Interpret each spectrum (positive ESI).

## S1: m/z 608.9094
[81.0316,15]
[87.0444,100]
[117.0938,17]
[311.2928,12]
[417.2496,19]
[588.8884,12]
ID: Reads as siloxane background ion. A better scan would help confirm this. Confidence 0.77. It comes off at 9.1 min.

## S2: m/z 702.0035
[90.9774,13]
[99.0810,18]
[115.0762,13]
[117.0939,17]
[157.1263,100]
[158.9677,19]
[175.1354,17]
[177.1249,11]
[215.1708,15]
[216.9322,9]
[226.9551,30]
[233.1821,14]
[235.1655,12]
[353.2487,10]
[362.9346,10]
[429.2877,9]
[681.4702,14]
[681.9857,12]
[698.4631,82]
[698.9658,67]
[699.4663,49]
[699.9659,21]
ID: Unassigned. It comes off at 10.2 min.

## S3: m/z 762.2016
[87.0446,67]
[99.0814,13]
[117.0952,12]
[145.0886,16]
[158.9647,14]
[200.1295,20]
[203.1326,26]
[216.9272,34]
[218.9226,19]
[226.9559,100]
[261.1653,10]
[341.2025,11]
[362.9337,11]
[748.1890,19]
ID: Unknown. It comes off at 11.1 min.

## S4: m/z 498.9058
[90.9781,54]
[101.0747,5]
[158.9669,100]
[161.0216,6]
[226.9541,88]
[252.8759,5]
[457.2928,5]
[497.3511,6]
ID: Reads as inorganic or metal-containing ion. Confidence 0.80. It comes off at 11.3 min.

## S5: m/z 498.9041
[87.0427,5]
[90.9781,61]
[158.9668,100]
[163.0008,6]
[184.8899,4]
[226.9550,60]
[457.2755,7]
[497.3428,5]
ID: Reads as salt cluster ion (C7H3O10F6Na6+). Confidence 0.96. It comes off at 11.3 min.

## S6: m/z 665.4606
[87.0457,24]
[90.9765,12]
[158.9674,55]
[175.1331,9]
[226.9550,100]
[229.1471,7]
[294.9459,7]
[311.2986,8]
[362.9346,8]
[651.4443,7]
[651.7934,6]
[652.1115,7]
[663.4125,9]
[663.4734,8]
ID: Tentative composition C42H64O4P+. What was isolated is the M+2 isotope of that ion. It comes off at 11.4 min.

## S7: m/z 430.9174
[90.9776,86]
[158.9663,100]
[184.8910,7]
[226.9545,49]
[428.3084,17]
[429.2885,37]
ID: Reads as salt cluster ion (C6H6O12Na7+). Confidence 0.84. It comes off at 11.6 min.

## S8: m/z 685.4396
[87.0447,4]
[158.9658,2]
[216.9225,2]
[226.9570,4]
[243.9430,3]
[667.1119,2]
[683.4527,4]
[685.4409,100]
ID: Tentative composition C42H63NaO4P+. This ion alone may not settle the call. It comes off at 11.6 min.

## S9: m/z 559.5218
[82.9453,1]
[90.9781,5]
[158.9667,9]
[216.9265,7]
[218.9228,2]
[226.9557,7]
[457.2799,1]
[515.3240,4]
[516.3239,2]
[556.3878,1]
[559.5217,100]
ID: Tentative composition C34H68N2NaO2+. This ion alone may not settle the call. It comes off at 11.6 min.

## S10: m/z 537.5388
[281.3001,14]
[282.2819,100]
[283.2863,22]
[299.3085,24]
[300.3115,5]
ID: The ion is C34H69N2O2+. A better scan would help confirm this. It comes off at 11.6 min.

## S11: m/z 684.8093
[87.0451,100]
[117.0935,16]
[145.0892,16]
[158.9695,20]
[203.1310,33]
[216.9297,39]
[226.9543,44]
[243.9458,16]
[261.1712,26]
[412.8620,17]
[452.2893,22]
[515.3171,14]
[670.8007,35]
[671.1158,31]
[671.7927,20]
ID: Reads as inorganic or metal-containing ion. A better scan would help confirm this. Confidence 0.59. It comes off at 11.7 min.

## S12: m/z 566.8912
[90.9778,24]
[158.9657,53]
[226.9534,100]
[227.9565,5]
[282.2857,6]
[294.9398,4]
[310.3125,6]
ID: Reads as inorganic or metal-containing ion. Confidence 0.80. It comes off at 11.8 min.

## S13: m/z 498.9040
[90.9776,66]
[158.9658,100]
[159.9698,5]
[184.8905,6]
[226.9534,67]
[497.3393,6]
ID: Reads as salt cluster ion (C7H3O10F6Na6+). Confidence 0.96. It comes off at 11.9 min.

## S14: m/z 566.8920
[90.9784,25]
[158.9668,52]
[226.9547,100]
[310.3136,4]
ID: Reads as inorganic or metal-containing ion. Confidence 0.80. It comes off at 11.9 min.

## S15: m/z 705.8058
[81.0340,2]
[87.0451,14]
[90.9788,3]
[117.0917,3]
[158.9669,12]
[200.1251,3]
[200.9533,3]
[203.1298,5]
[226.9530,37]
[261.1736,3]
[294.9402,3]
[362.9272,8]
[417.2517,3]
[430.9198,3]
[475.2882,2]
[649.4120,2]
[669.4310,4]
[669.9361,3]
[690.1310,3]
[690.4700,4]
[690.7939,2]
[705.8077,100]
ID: No confident match or formula. It comes off at 12.0 min.

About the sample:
Source: Mus musculus
MS platform: maXis
Preparation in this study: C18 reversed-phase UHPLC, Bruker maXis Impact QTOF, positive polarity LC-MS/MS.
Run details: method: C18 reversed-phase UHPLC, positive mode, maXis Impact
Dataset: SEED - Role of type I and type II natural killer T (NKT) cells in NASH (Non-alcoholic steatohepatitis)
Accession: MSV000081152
